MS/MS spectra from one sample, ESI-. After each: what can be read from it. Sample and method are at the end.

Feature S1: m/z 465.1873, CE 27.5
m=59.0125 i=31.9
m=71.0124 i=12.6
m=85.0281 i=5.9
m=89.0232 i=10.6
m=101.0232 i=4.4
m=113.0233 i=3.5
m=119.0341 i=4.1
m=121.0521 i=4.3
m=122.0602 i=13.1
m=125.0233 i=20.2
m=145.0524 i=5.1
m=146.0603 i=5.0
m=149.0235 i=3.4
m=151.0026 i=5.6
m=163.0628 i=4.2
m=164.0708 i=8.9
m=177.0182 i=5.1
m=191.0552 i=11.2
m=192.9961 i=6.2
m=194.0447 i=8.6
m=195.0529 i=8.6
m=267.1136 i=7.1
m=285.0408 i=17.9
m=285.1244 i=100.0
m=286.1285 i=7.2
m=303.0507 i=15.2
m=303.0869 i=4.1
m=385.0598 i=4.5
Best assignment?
Neutral losses: C6H12O6 to 285.1244. Small ions: 145.0524 C7H5N4-.

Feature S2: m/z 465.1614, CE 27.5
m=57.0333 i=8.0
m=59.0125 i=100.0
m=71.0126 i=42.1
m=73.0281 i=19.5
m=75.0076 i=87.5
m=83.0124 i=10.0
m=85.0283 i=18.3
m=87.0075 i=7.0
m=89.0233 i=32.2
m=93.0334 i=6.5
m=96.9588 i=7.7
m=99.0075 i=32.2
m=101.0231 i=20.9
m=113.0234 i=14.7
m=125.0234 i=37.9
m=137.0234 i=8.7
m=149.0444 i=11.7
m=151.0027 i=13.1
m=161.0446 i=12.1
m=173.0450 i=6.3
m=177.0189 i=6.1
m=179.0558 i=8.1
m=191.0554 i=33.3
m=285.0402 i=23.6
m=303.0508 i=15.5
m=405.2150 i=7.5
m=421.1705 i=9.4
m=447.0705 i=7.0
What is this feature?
Likely formula C19H30O13 ([M-H]-, ion C19H29O13-).

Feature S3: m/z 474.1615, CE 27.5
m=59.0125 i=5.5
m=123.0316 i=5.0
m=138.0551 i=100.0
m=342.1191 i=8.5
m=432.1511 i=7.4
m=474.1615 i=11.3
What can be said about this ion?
Unknown.

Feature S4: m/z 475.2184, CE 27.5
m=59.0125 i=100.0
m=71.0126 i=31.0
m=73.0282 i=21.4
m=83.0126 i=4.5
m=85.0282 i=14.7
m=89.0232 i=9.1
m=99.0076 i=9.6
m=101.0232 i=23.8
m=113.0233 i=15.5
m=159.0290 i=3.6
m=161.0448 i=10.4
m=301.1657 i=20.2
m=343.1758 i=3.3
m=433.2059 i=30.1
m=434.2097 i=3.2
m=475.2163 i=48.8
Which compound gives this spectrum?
Best ion formula, uncertain: C22H35O11-. The call may need more than this one scan.

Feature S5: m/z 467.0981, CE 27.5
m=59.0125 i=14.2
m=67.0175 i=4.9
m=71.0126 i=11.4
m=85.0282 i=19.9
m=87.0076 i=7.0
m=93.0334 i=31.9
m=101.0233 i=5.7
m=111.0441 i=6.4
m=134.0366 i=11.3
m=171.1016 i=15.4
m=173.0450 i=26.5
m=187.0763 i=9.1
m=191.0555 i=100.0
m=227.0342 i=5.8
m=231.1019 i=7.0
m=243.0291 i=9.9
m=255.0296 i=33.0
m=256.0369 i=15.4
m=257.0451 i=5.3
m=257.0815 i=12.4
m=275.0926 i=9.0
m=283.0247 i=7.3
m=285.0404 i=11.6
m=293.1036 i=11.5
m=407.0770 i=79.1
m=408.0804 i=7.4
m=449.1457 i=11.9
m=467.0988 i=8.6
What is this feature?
Composition C24H19O10-; not identified further.

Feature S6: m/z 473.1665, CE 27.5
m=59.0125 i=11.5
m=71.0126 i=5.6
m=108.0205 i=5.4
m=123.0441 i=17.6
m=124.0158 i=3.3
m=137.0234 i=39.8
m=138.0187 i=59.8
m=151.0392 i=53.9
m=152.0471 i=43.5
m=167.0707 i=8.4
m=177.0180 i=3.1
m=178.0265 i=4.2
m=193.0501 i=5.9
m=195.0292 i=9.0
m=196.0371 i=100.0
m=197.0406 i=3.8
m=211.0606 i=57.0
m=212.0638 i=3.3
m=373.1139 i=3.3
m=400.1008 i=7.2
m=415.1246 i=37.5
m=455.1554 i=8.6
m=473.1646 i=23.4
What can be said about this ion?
Small ions: 152.0471 C6H6N3O2-, 108.0205 C4H2N3O-.

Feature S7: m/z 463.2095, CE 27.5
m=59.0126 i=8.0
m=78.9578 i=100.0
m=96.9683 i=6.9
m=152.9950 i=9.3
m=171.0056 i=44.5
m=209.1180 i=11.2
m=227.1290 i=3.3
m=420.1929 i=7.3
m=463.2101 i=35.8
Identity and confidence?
Likely formula C21H37O9P ([M-H]-, ion C21H36O9P-).

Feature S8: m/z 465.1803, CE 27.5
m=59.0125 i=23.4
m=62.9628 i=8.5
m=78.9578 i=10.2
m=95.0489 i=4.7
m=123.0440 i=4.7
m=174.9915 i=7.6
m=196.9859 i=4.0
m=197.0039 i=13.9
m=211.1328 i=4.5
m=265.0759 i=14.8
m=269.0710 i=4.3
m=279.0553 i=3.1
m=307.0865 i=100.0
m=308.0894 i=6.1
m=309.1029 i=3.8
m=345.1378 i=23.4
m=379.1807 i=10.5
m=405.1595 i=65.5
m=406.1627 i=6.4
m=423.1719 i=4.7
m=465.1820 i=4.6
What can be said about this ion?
Neutral losses: C2H4O2 to 405.1595, C3H2O3 to 379.1807.

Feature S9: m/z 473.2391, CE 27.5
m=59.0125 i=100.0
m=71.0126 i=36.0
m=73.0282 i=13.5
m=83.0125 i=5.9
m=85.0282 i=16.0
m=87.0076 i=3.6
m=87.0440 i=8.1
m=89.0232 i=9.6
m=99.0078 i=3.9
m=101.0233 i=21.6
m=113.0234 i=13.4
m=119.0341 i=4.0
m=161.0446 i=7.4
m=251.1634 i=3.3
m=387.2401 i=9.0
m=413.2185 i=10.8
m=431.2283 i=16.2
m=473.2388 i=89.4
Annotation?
Neutral losses: C2H2O to 431.2283, C2H4O2 to 413.2185.

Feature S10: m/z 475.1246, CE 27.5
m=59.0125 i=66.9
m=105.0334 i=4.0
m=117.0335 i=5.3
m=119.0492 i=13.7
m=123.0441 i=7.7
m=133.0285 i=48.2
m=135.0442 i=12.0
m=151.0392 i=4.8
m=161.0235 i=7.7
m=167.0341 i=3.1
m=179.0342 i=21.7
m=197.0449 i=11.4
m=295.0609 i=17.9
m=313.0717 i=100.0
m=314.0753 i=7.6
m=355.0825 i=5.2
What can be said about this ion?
Likely formula C23H24O11 ([M-H]-, ion C23H23O11-).

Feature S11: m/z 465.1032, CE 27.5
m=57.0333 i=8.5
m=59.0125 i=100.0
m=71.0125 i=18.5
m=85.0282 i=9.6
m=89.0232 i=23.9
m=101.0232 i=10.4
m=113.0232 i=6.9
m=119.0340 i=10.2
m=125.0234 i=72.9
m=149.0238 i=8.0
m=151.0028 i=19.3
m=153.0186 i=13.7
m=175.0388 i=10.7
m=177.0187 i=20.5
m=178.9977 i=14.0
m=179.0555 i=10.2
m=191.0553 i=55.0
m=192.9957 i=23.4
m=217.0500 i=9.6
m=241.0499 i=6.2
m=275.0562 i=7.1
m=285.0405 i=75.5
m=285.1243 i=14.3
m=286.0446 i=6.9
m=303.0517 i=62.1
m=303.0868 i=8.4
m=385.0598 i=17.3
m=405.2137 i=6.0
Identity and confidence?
Neutral losses: C6H10O5 to 303.0517, C6H12O6 to 285.0405.

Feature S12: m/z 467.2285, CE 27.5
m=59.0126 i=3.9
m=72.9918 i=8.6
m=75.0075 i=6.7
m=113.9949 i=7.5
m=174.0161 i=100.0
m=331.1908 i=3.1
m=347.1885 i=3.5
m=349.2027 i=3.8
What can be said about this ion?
Best ion formula, uncertain: C24H35O9-.

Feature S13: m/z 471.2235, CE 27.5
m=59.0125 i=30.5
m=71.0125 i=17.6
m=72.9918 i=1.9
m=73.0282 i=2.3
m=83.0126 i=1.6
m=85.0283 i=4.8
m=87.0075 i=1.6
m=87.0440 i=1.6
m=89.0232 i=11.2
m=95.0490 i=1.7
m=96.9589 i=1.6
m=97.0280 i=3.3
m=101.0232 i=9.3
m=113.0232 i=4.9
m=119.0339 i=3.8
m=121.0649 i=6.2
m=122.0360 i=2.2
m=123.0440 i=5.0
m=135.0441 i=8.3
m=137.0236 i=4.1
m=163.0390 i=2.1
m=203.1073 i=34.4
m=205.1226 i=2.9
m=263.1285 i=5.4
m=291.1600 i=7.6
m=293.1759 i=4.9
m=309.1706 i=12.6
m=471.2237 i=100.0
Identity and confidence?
Neutral losses: C6H10O5 to 309.1706, C6H12O6 to 291.1600. Small ions: 122.0360 C5H4N3O-.

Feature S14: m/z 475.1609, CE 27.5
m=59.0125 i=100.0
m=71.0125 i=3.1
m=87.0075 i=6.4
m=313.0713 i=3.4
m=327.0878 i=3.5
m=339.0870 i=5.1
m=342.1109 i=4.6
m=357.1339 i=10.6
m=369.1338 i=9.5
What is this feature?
Composition C24H27O10-; not identified further.

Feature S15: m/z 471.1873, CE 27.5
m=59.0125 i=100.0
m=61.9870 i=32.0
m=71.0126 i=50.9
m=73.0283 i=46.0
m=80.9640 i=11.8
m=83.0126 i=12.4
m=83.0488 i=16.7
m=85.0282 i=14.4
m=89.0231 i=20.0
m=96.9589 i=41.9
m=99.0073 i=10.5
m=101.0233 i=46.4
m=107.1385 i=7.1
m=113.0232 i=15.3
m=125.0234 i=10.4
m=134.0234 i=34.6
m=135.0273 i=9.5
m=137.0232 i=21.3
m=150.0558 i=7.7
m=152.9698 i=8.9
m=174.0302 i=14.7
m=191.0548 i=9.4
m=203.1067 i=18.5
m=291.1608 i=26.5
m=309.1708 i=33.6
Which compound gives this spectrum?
Composition C22H31O11-; not identified further.

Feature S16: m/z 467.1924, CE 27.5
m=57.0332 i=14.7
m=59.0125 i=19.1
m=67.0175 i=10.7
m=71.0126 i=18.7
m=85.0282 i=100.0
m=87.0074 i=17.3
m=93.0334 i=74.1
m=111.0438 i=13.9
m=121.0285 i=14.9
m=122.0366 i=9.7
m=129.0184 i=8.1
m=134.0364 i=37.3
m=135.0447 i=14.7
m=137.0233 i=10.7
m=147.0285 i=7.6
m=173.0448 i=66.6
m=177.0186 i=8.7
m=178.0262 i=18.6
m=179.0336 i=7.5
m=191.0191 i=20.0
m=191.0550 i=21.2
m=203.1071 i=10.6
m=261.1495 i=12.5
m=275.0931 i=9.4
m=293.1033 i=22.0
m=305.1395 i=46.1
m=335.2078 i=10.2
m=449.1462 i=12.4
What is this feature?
Neutral losses: C6H10O5 to 305.1395. Small ions: 122.0366 C5H4N3O-.

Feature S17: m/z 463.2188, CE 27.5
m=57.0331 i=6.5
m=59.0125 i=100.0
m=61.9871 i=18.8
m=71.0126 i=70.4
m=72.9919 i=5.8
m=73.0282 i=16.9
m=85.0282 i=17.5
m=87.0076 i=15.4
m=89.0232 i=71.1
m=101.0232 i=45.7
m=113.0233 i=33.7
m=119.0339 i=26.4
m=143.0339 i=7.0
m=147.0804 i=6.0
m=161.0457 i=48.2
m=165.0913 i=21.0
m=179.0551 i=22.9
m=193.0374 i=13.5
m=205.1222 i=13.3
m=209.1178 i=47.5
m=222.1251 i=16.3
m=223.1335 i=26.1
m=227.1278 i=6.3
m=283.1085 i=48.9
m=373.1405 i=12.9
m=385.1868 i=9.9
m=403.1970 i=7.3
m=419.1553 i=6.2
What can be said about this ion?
Best ion formula, uncertain: C21H35O11-. The call may need more than this one scan.

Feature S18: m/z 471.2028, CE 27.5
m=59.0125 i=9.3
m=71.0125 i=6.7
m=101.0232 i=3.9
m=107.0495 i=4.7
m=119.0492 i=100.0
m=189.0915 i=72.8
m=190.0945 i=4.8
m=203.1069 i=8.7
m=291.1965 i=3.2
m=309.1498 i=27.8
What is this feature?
Neutral losses: C6H10O5 to 309.1498.

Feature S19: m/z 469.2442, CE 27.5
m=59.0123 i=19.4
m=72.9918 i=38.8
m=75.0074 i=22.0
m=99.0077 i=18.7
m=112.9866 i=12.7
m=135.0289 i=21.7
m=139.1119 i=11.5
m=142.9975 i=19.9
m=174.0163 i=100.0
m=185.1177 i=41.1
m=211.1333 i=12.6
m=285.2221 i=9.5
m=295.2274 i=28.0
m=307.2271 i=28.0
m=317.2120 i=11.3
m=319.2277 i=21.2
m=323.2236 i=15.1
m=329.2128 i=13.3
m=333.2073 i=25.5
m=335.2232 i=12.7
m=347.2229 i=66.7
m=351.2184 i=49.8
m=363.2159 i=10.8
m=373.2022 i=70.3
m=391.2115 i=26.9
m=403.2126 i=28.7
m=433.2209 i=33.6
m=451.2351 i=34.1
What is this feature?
Likely formula C24H38O9 ([M-H]-, ion C24H37O9-).

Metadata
Species named by the depositors: Artocarpus heterophyllus
MS platform: Q Exactive
Project: Reference metabolome of Artocarpus heterophyllus, several tissues, redundant spectra removed
